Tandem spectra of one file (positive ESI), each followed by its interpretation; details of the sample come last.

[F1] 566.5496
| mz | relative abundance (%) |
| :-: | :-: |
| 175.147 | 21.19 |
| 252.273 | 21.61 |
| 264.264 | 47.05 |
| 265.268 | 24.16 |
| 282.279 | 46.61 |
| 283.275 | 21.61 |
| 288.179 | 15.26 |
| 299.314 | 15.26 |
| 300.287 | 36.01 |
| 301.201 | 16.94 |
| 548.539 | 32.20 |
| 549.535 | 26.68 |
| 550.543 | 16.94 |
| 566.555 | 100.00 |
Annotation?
Mass differences fit H2O to 548.539. RT = 11.9 min

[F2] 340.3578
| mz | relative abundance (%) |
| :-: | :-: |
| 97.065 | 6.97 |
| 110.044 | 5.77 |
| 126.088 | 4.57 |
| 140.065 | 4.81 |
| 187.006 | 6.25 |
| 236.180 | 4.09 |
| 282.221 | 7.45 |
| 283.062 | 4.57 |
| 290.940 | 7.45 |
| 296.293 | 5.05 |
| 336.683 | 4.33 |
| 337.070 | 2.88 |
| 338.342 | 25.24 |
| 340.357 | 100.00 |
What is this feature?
Ion formula C22H46NO+; adduct and structure open. A better scan would help confirm this. RT = 11.9 min

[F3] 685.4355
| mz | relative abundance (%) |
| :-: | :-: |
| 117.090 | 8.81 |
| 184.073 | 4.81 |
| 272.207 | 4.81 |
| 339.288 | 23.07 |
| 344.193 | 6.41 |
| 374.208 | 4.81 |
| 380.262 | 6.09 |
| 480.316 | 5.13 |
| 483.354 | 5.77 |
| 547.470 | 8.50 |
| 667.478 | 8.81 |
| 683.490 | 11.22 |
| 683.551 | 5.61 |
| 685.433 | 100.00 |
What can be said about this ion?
Ion formula C42H63NaO4P+; adduct and structure open. Another ion of the same compound would help confirm this. RT = 12.2 min

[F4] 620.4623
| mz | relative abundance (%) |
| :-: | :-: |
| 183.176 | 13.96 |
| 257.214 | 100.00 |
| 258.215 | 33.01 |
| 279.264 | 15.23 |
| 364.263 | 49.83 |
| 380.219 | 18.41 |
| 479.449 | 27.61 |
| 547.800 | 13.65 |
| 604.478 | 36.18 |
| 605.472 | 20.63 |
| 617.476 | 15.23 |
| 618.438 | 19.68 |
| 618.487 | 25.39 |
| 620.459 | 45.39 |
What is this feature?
Probably PE O-28:1, C33H66NO7P, as [M+H]+. RT = 12.2 min

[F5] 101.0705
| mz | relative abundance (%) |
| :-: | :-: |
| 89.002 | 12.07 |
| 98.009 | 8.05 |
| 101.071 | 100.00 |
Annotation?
Ion formula C4H9N2O+; adduct and structure open. A better scan would help confirm this. RT = 12.4 min

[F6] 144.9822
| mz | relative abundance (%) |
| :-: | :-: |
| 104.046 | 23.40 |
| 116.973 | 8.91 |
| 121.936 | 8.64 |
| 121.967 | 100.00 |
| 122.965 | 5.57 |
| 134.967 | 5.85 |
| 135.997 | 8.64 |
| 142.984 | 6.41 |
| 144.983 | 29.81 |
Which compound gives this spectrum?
Reads as inorganic or metal-containing ion. Confidence 0.80. RT = 12.4 min

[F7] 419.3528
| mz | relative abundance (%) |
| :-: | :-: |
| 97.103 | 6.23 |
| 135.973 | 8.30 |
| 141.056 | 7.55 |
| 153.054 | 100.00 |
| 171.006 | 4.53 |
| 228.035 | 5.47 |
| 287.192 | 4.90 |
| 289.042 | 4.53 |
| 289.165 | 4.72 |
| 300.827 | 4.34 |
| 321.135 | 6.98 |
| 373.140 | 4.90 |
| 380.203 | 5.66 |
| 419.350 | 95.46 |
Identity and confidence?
Ion formula probably C27H47O3+. A better scan would help confirm this. RT = 12.4 min

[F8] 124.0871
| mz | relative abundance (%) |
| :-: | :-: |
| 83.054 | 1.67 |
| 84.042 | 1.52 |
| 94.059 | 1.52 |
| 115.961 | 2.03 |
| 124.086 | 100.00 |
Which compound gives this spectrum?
C6H10N3+; most likely C6H9N3 as [M+H]+. No structure assigned. RT = 12.6 min

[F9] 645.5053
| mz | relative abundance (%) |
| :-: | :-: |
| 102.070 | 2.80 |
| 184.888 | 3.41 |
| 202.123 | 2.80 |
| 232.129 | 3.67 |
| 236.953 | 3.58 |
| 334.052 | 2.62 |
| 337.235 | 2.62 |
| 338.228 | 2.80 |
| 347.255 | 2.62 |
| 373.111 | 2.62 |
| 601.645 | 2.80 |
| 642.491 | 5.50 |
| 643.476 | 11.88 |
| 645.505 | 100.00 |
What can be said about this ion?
Ion formula probably C40H69O6+. A better scan would help confirm this. RT = 12.6 min

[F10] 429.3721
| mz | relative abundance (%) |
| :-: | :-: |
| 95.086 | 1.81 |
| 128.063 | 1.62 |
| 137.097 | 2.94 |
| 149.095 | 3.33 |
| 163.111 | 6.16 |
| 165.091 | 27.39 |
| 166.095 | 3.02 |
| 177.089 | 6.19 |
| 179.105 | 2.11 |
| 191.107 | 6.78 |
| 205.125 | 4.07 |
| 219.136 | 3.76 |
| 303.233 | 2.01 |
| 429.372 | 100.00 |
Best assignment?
Ion formula C29H49O2+; adduct and structure open. A better scan would help confirm this. Confidence 0.96. RT = 12.7 min.
Peaks:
  m/z 429.372 C29H49O2+ (precursor)
  m/z 303.233 C20H31O2+
  m/z 191.107 C12H15O2+
  m/z 165.091 C10H13O2+
  m/z 163.111 C11H15O+
  m/z 149.095 C10H13O+
  m/z 95.086 C7H11+

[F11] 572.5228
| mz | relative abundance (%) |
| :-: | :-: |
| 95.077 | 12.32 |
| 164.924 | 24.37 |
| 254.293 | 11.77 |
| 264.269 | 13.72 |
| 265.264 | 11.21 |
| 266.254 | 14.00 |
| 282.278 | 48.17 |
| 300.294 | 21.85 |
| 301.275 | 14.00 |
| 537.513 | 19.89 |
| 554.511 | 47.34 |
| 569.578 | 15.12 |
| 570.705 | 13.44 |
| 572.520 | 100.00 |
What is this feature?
Mass differences fit H2O to 554.511. RT = 12.8 min

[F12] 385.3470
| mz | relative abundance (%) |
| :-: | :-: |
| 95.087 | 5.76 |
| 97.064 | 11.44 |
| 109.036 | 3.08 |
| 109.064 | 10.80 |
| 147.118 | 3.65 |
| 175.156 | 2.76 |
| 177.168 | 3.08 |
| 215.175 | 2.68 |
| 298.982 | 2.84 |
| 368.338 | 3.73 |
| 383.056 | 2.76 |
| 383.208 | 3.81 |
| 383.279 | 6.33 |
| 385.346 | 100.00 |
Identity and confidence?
Ion formula probably C27H45O+. RT = 13.0 min

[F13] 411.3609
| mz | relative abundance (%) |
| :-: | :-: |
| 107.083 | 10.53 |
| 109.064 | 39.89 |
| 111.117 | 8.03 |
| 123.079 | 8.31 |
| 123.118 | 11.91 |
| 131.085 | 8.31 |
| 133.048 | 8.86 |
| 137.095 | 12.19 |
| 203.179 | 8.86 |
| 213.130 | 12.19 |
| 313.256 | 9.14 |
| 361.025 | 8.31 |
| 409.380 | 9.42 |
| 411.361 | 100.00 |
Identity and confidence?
Ion formula probably C29H47O+. A better scan would help confirm this. RT = 13.0 min

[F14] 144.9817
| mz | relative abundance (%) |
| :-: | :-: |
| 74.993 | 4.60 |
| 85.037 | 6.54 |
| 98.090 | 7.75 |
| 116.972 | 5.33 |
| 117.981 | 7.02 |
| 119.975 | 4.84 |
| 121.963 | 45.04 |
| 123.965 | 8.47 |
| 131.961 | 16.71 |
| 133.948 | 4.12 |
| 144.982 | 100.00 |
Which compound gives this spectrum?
Reads as inorganic or metal-containing ion. Confidence 0.80. RT = 13.1 min

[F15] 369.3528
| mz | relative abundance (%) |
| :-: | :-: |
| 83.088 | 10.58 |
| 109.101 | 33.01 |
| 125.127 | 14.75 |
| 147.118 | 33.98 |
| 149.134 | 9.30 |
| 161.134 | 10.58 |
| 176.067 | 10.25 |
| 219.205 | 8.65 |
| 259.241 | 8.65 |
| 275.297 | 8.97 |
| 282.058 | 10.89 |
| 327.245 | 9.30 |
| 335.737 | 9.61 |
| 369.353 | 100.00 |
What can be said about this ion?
Ion formula C27H45+; adduct and structure open. A better scan would help confirm this. RT = 13.3 min

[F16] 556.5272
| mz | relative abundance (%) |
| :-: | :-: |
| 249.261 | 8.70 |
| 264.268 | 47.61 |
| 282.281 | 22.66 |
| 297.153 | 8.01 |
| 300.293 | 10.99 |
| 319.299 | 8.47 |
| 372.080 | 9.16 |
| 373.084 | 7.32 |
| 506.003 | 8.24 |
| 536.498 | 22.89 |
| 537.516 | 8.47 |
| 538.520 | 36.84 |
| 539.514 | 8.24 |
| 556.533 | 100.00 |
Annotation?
Ion formula C34H70NO4+; adduct and structure open. A better scan would help confirm this. RT = 13.3 min

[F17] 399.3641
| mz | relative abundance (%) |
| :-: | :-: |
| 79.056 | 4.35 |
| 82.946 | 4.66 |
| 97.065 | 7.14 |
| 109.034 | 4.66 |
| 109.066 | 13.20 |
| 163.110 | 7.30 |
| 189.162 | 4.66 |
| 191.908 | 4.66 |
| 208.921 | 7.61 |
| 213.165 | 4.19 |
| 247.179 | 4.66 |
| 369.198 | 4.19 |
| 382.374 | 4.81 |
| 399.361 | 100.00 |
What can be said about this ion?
Ion formula C28H47O+; adduct and structure open. A better scan would help confirm this. RT = 13.3 min

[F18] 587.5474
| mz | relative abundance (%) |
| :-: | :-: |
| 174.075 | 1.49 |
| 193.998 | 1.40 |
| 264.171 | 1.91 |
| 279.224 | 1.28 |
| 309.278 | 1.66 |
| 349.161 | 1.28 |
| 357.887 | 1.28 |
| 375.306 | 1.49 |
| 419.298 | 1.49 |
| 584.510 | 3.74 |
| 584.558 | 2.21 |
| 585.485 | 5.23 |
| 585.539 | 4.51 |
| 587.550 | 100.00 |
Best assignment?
Ion formula probably C36H72N2NaO2+. Another ion of the same compound would help confirm this. RT = 13.4 min

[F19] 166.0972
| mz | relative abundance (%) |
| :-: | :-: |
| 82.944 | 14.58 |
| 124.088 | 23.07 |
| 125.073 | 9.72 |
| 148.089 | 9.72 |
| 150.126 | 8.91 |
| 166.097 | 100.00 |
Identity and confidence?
Ion formula C8H12N3O+; adduct and structure open. RT = 13.5 min

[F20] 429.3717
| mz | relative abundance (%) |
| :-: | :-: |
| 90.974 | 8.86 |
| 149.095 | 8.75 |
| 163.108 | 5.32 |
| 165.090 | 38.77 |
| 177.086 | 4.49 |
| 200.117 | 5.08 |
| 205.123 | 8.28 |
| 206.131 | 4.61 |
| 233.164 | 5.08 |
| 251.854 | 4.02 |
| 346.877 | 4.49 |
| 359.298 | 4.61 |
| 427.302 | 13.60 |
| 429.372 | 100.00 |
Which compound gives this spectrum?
Ion formula C29H49O2+; adduct and structure open. RT = 13.5 min

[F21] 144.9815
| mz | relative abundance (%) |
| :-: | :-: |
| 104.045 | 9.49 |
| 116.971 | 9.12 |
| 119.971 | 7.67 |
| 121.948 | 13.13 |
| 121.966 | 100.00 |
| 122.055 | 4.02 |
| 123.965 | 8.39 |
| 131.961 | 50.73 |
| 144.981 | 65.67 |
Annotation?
Reads as inorganic or metal-containing ion. Confidence 0.80. RT = 13.6 min

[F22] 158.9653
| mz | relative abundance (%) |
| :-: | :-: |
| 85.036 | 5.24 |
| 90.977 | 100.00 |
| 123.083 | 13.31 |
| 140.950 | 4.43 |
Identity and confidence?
Reads as inorganic or metal-containing ion. Confidence 0.65. RT = 13.6 min

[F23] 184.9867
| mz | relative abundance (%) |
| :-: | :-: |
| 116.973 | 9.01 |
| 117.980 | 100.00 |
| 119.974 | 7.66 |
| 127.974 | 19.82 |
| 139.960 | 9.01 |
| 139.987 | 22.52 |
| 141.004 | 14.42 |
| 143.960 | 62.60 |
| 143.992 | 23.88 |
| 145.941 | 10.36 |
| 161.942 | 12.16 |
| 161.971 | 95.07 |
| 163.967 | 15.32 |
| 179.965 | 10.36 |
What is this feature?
Reads as inorganic or metal-containing ion. Confidence 0.80. RT = 13.6 min

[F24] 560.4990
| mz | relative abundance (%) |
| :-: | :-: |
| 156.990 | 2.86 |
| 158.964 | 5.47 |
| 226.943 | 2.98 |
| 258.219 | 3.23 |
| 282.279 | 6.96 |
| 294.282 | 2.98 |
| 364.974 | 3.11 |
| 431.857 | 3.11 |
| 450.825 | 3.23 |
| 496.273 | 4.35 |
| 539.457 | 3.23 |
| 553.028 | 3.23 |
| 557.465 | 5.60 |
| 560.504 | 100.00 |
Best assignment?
Ion formula C34H67NNaO3+; adduct and structure open. Another ion of the same compound would help confirm this. RT = 13.8 min

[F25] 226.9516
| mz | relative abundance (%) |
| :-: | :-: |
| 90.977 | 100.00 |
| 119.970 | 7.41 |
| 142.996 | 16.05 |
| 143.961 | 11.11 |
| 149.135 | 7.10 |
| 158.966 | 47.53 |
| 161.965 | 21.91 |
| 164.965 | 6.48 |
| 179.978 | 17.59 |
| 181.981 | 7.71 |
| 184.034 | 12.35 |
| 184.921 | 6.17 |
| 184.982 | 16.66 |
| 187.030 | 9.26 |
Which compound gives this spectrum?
Reads as inorganic or metal-containing ion. Confidence 0.80. RT = 13.9 min

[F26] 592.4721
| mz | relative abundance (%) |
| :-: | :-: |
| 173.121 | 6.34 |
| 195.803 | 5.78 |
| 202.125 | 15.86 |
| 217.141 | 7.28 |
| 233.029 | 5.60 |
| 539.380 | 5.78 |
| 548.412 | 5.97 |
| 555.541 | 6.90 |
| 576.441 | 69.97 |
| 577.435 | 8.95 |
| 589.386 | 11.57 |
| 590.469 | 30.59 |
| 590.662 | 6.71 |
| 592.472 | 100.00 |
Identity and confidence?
Unknown. RT = 13.9 min

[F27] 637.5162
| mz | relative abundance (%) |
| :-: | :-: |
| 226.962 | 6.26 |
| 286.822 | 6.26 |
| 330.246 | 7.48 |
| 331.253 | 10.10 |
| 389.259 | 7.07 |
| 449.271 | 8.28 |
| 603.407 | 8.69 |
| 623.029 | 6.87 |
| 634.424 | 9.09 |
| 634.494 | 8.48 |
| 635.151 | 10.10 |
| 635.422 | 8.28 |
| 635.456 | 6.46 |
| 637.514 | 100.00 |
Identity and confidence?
Ion formula probably C40H70NaO4+. Another ion of the same compound would help confirm this. RT = 13.9 min

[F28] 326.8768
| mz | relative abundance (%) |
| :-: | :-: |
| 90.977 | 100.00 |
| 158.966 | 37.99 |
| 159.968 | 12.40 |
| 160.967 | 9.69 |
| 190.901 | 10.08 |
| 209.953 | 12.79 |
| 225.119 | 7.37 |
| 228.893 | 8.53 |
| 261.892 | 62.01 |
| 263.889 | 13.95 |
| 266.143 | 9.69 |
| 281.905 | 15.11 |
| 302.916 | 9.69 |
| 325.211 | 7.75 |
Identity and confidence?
Reads as inorganic or metal-containing ion. Confidence 0.65. RT = 14.0 min

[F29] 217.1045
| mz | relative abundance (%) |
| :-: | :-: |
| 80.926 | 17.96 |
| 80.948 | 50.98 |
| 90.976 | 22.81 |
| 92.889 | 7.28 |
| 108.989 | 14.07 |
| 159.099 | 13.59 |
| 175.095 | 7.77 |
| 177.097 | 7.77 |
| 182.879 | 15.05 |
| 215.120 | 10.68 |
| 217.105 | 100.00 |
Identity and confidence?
Reads as inorganic or metal-containing ion. A better scan would help confirm this. Confidence 0.78. RT = 14.1 min

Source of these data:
Sample origin: Mus musculus
Mass spectrometer: maXis
Preparation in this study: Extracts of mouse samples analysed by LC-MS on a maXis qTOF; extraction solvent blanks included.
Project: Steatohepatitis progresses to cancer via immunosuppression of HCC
